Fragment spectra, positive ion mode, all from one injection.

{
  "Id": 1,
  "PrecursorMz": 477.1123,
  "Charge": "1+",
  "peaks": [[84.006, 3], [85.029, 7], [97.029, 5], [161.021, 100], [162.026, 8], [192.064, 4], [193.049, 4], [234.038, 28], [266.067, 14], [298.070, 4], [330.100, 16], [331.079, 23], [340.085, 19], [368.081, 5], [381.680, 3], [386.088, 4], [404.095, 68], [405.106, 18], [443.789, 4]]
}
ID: Small ions: 97.029 C5H5O2+, 85.029 C4H5O2+. Retention 0.9 min.

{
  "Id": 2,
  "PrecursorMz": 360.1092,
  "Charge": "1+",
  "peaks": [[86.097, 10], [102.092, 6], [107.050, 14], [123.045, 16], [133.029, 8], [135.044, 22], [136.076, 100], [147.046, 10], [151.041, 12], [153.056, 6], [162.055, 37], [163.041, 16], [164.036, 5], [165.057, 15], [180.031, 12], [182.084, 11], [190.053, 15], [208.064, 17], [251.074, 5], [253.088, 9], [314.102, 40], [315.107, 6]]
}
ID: Small ions: 102.092 C5H12NO+, 86.097 C5H12N+. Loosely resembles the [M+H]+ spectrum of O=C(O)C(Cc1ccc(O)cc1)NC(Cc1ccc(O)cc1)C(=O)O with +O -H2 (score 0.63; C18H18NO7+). Retention 1.4 min.

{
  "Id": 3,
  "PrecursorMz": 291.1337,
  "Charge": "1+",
  "peaks": [[81.070, 4, "C6H9+"], [84.960, 20], [93.071, 2, "C7H9+"], [95.086, 3, "C7H11+"], [109.103, 2], [121.102, 2, "C9H13+"], [147.045, 3], [228.917, 8], [232.930, 5], [245.094, 2], [246.927, 3], [260.118, 3], [261.086, 21, "C13H13N2O4+"], [262.094, 6, "C13H14N2O4+•"], [267.885, 2], [267.990, 2], [268.017, 8], [269.889, 2], [276.110, 33, "C14H16N2O4+•"], [277.117, 8, "C14H17N2O4+"], [286.026, 2], [291.133, 100, "precursor"]]
}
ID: Best ion formula, uncertain: C15H19N2O4+. This ion alone may not settle the call. (p = 0.72). Retention 1.5 min.

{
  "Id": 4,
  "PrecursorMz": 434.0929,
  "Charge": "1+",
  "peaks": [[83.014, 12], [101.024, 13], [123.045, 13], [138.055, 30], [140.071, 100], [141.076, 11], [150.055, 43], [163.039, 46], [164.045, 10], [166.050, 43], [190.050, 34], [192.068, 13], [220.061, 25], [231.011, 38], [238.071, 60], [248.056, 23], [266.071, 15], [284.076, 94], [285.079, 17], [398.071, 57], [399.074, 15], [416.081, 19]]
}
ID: Precursor loses H2O to 416.081, 2 H2O to 398.071. Small ions: 101.024 C4H5O3+, 83.014 C4H3O2+. Retention 1.6 min.

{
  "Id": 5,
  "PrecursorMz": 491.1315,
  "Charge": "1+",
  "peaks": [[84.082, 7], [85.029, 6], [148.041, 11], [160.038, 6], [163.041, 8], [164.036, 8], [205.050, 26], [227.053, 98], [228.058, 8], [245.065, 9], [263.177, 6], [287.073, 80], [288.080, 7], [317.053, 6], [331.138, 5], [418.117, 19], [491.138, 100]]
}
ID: Small ions: 85.029 C4H5O2+, 84.082 C5H10N+. Retention 1.7 min.

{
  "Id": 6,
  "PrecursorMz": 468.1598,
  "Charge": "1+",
  "peaks": [[83.049, 7, "C5H7O+"], [86.097, 9, "C5H12N+"], [110.060, 10, "C6H8NO+"], [111.044, 15, "C6H7O2+"], [127.040, 4], [138.055, 45, "C7H8NO2+"], [139.039, 6, "C7H7O3+"], [147.044, 9, "C9H7O2+"], [152.071, 8, "C8H10NO2+"], [153.055, 12, "C8H9O3+"], [157.050, 28, "C7H9O4+"], [157.086, 8, "C8H13O3+"], [166.050, 78, "C8H8NO3+"], [167.056, 8], [171.065, 100, "C8H11O4+"], [185.083, 4], [194.045, 13, "C9H8NO4+"], [208.061, 9, "C10H10NO4+"], [219.077, 13, "C11H11N2O3+"], [226.071, 22, "C10H12NO5+"], [317.082, 4], [447.357, 6]]
}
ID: Best ion formula, uncertain: C20H26N3O10+. This ion alone may not settle the call. (p = 0.55). Retention 1.9 min.

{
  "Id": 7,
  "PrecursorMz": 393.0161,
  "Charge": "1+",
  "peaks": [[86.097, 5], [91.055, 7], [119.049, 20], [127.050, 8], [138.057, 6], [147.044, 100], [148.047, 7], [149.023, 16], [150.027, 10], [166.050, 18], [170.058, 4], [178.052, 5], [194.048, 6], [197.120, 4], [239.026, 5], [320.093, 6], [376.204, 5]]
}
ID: Small ions: 127.050 C5H7N2O2+, 91.055 C7H7+, 86.097 C5H12N+. Retention 1.9 min.

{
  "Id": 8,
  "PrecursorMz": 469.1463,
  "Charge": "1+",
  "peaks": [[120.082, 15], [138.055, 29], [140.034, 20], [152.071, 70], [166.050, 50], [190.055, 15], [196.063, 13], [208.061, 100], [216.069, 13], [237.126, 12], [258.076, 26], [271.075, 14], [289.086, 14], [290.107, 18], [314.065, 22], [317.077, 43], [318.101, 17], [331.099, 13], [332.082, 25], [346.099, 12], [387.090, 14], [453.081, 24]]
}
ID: Probably not a sample metabolite as such: calcium adduct ion, CaC17H30N2O9Na+. (p = 0.59). Retention 2.3 min.

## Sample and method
Organism: Zea mays
Acquired on: Q-Exactive
Preparation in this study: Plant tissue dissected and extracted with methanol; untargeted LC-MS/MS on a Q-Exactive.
Extract: methanol
Material: corn plant tissue
Treatment: untreated control
Data set: Corn-Bacillus Interaction V
Accession: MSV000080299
